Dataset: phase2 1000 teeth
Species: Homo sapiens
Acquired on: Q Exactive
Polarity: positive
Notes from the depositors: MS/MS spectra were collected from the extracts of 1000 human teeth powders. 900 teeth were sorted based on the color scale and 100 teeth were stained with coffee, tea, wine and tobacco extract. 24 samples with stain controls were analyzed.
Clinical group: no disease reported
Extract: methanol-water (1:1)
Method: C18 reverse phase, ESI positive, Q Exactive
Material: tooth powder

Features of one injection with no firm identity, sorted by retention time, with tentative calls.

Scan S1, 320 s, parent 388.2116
{"masses": [86.965, 105.034, 163.075, 199.097, 254.066, 256.070, 285.169, 336.113, 352.203], "heights": [2, 30, 100, 3, 3, 2, 5, 3, 3], "label": ["", "C7H5O+", "C10H11O2+", "", "", "", "C15H25O5+", "", ""]}
-> Best ion formula, uncertain: C22H30NO5+. (p = 0.74)

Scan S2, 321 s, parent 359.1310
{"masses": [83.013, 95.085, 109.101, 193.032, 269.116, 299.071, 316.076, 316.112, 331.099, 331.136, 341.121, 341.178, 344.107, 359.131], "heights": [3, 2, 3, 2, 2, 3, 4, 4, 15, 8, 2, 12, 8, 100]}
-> Mass differences fit H2O to 341.121, CO to 331.136. Low-mass fragments fit 109.101 C8H13+, 95.085 C7H11+, 83.013 C4H3O2+. Formula: undetermined. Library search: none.

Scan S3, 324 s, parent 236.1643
{"masses": [151.063, 159.065, 166.086, 221.141, 236.164], "heights": [21, 3, 46, 2, 100], "label": ["C8H9NO2+•", "", "C9H12NO2+ loss of C5H10", "", "C14H22NO2+ (precursor)"]}
-> [M+H]+ of C14H21NO2; best candidate, uncertain: Padimate A, CCCCCOC(=O)c1ccc(N(C)C)cc1. Likely class: Benzene and substituted derivatives. (p = 0.63).
Possible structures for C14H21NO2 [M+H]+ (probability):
Padimate A, CCCCCOC(=O)c1ccc(N(C)C)cc1 0.78
3-methylbutyl 3-(dimethylamino)benzoate, CC(C)CCOC(=O)c1cccc(N(C)C)c1 0.04
none of these 0.18

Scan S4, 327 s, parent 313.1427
{"masses": [91.054, 149.023, 255.121, 283.152], "heights": [100, 47, 2, 2], "label": ["C7H7+", "C8H5O3+", "", ""]}
-> Likely Benzyl butyl phthalate, CCCCOC(=O)c1ccccc1C(=O)OCc1ccccc1 or a close isomer (C19H20O4, [M+H]+). Likely class: Benzene and substituted derivatives. (p = 0.86).
Possible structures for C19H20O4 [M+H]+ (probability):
Benzyl butyl phthalate, CCCCOC(=O)c1ccccc1C(=O)OCc1ccccc1 0.86
none of these 0.14

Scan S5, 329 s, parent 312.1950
{"masses": [137.096, 147.080, 162.091, 164.107, 240.102, 254.117, 268.133, 269.141, 270.148, 271.156, 284.164, 296.164, 297.172, 312.195], "heights": [2, 2, 2, 45, 3, 1, 6, 13, 5, 3, 7, 2, 7, 100], "label": ["C9H13O+", "", "C10H12NO+", "C10H14NO+", "C15H14NO2+ loss of C5H12", "", "C17H18NO2+ loss of C3H8", "C17H19NO2+•", "C17H20NO2+ loss of C3H6", "", "C18H22NO2+ loss of C2H4", "C19H22NO2+ loss of CH4", "C19H23NO2+•", "C20H26NO2+ (precursor)"]}
-> Tentatively CC1=CC(=O)C(C(C)C)=CC1=Nc1cc(C(C)C)c(O)cc1C or a related isomer (C20H25NO2, [M+H]+). (p = 0.51).
Possible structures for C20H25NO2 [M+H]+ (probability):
CC1=CC(=O)C(C(C)C)=CC1=Nc1cc(C(C)C)c(O)cc1C 0.41
none of these 0.59

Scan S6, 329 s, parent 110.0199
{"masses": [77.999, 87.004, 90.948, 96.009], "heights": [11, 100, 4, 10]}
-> Likely magnesium adduct ion: MgC2H4N3O+. A better scan would help confirm this. (p = 0.90)

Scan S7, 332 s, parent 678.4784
{"masses": [85.101, 87.044, 89.060, 121.065, 131.070, 133.086, 147.080, 165.091, 175.096, 177.112, 247.205, 291.231, 335.258, 661.450], "heights": [20, 20, 100, 16, 7, 65, 11, 11, 5, 15, 25, 32, 6, 6], "label": ["C6H13+", "C4H7O2+", "C4H9O2+", "C8H9O+", "C6H11O3+", "C6H13O3+", "C10H11O+", "C10H13O2+", "C8H15O4+", "C8H17O4+", "C17H27O+", "C19H31O2+", "C21H35O3+", "C35H65O11+ loss of NH3"]}
-> Tentatively CCCCCCCCCc1ccc(OCCOCCOCCOCCOCCOCCOCCOCCOCCOCCO)cc1 or a related isomer (C35H64O11, [M+NH4]+). Likely class: Phenol ethers. (p = 0.52).
Possible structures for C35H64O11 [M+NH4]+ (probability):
CCCCCCCCCc1ccc(OCCOCCOCCOCCOCCOCCOCCOCCOCCOCCO)cc1 0.18
CCCCCCC(C)(C)c1ccc(OCCOCCOCCOCCOCCOCCOCCOCCOCCOCCO)cc1 0.14
CC(C)CC(C)CC(C)c1ccc(OCCOCCOCCOCCOCCOCCOCCOCCOCCOCCO)cc1 0.06
none of these 0.62

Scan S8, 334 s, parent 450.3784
{"masses": [87.044, 131.085, 145.122, 285.185, 447.347], "heights": [7, 32, 100, 28, 10], "label": ["C4H7O2+", "C10H11+", "C8H17O2+", "", ""]}
-> Best ion formula, uncertain: C24H52NO6+. A better scan would help confirm this. (p = 0.87)

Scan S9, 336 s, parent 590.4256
{"masses": [85.101, 87.044, 89.060, 121.065, 133.086, 147.080, 165.091, 177.112, 209.117, 247.206, 291.232, 335.259, 447.259, 573.401], "heights": [22, 14, 100, 30, 77, 12, 23, 21, 9, 29, 39, 8, 9, 14], "label": ["C6H13+", "C4H7O2+", "", "C8H9O+", "", "C10H11O+", "C10H13O2+", "", "C12H17O3+", "C17H27O+", "C19H31O2+", "", "C22H39O9+", "C31H57O9+ loss of NH3"]}
-> Tentatively CCCCCCCCCc1ccc(OCCOCCOCCOCCOCCOCCOCCOCCO)cc1 or a related isomer (C31H56O9, [M+NH4]+). Likely class: Phenol ethers. (p = 0.52).
Possible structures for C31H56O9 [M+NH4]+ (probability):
CCCCCCCCCc1ccc(OCCOCCOCCOCCOCCOCCOCCOCCO)cc1 0.30
CCCCCCC(C)(C)c1ccc(OCCOCCOCCOCCOCCOCCOCCOCCO)cc1 0.20
none of these 0.50

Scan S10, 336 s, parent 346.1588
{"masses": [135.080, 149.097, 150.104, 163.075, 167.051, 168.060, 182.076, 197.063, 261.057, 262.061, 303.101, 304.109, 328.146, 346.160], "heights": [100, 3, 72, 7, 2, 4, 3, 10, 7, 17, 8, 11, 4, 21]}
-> Candidate ion formulas, none certain: C18H24N3O2S+ (score 0.58, explains 75%). Top candidate: [M+H]+ of C18H23N3O2S. Under C18H24N3O2S+: main product ions: 197.063 C10H13O2S+, 163.075 C10H11O2+, 135.080 C9H11O+. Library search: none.

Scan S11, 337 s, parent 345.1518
{"masses": [106.050, 121.065, 121.101, 137.096, 149.096, 207.048, 209.063, 223.079, 243.047, 260.050, 261.058, 302.097, 303.105, 345.153], "heights": [20, 15, 21, 36, 31, 14, 16, 21, 14, 18, 100, 39, 57, 51], "label": ["", "C8H9O+", "C9H13+", "C9H13O+", "C10H13O+", "C11H11O2S+", "C11H13O2S+", "C12H15O2S+", "C14H11O2S+", "C14H12O3S+•", "C14H13O3S+ loss of C6H12", "C17H18O3S+•", "C17H19O3S+ loss of C3H6", "C20H25O3S+ (precursor)"]}
-> Best ion formula, uncertain: C20H25O3S+. (p = 0.59)

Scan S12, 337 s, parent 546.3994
{"masses": [85.101, 87.044, 89.060, 121.065, 133.086, 147.080, 149.096, 165.091, 177.112, 209.117, 247.206, 291.232, 403.232, 529.373], "heights": [21, 9, 100, 35, 68, 11, 10, 26, 23, 14, 26, 38, 19, 21], "label": ["C6H13+", "C4H7O2+", "", "C8H9O+", "", "C10H11O+", "C10H13O+", "C10H13O2+", "", "C12H17O3+", "C17H27O+", "C19H31O2+", "C20H35O8+", "C29H53O8+ loss of NH3"]}
-> Tentatively CCCCCCCCCc1ccc(OCCOCCOCCOCCOCCOCCOCCO)cc1 or a related isomer (C29H52O8, [M+NH4]+). Likely class: Benzene and substituted derivatives. (p = 0.52).
Possible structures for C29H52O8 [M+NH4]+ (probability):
CCCCCCCCCc1ccc(OCCOCCOCCOCCOCCOCCOCCO)cc1 0.22
CCCCCCC(C)(C)c1ccc(OCCOCCOCCOCCOCCOCCOCCO)cc1 0.18
none of these 0.60

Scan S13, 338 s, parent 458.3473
{"masses": [85.101, 89.060, 93.070, 119.086, 121.065, 133.086, 147.080, 165.091, 177.113, 209.117, 247.206, 291.232, 315.180, 441.321], "heights": [22, 79, 9, 12, 81, 64, 10, 50, 10, 21, 20, 24, 100, 26], "label": ["C6H13+", "", "C7H9+", "C9H11+", "C8H9O+", "", "C10H11O+", "C10H13O2+", "", "C12H17O3+", "C17H27O+", "", "C16H27O6+", "C25H45O6+ loss of NH3"]}
-> Tentatively CCCCCCCCCc1ccc(OCCOCCOCCOCCOCCO)cc1 or a related isomer (C25H44O6, [M+NH4]+). Likely class: Benzene and substituted derivatives. (p = 0.51).
Possible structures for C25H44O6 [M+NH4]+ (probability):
CCCCCCC(C)(C)c1ccc(OCCOCCOCCOCCOCCO)cc1 0.28
CCCCCCCCCc1ccc(OCCOCCOCCOCCOCCO)cc1 0.14
none of these 0.58

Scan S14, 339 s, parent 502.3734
{"masses": [85.101, 89.060, 119.086, 121.065, 133.086, 135.080, 147.081, 149.096, 165.091, 177.113, 247.206, 291.232, 359.207, 485.347], "heights": [16, 100, 17, 59, 62, 10, 14, 10, 42, 17, 24, 43, 43, 28], "label": ["C6H13+", "", "C9H11+", "C8H9O+", "", "C9H11O+", "C10H11O+", "C10H13O+", "C10H13O2+", "", "C17H27O+", "", "C18H31O7+", "C27H49O7+ loss of NH3"]}
-> Tentatively CCCCCCCCCc1ccc(OCCOCCOCCOCCOCCOCCO)cc1 or a related isomer (C27H48O7, [M+NH4]+). Likely class: Benzene and substituted derivatives. (p = 0.51).
Possible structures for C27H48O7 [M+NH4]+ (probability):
CCCCCCC(C)(C)c1ccc(OCCOCCOCCOCCOCCOCCO)cc1 0.21
CCCCCCCCCc1ccc(OCCOCCOCCOCCOCCOCCO)cc1 0.14
none of these 0.65

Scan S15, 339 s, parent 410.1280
{"masses": [91.054, 105.070, 139.031, 153.047, 165.047, 174.091, 181.041, 183.057, 208.053, 217.018, 242.013, 260.024, 356.141, 410.128], "heights": [4, 98, 7, 6, 3, 3, 7, 4, 3, 40, 3, 5, 24, 100], "label": ["C7H7+", "C8H9+", "C8H8Cl+", "C9H10Cl+", "", "", "C10H10ClO+", "C10H12ClO+", "", "C10H11Cl2O+", "", "C11H12Cl2NO2+", "C21H23ClNO2+ loss of H3ClO", "C21H26Cl2NO3+ (precursor)"]}
-> Likely formula C21H25Cl2NO3 ([M+H]+, ion C21H26Cl2NO3+). (p = 0.87)
